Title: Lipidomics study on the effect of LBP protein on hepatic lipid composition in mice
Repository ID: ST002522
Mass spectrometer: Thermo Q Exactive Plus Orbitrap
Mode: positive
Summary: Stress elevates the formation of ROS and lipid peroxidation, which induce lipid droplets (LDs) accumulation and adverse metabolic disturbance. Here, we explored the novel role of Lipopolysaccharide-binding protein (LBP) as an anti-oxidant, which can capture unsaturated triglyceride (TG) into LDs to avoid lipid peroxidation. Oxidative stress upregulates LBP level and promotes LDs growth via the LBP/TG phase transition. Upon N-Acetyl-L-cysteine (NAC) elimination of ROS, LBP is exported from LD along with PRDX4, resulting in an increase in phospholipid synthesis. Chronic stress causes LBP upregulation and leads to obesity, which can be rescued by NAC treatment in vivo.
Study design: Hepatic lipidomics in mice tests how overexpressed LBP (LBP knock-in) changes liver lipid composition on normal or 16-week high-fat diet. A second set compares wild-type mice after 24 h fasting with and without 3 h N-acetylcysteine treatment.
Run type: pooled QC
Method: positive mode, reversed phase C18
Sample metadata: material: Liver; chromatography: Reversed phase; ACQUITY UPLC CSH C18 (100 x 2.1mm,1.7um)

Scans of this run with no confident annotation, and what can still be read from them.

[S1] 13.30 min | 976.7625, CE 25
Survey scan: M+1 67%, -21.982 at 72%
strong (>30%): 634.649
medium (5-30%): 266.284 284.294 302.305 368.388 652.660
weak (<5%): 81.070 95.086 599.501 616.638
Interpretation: Mass differences fit C12H20O10 to 652.660. Peaks explained: 652.660 C42H86NO3+, 634.649 C42H84NO2+, 368.388 C24H50NO+, 302.305 C18H40NO2+, 284.294 C18H38NO+, 266.284 C18H36N+. Tentatively the lipid Hex2Cer 42:0;O2 (C54H105NO13, [M+H]+).

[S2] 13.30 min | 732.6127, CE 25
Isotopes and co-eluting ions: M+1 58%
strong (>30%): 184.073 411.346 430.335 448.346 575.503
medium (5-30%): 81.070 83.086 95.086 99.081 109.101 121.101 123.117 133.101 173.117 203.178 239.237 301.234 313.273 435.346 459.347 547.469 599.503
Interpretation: Small ions: 123.117 C9H15+, 109.101 C8H13+, 99.081 C6H11O+, 95.086 C7H11+, 81.070 C6H9+. No formula scored well. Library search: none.

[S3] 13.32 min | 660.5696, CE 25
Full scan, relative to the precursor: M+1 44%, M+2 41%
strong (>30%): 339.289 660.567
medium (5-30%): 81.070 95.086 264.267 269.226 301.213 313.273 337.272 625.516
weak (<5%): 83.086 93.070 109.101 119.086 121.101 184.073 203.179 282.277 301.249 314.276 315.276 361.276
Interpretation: Best ion formula, uncertain: C40H79KNO3+. This ion alone may not settle the call.
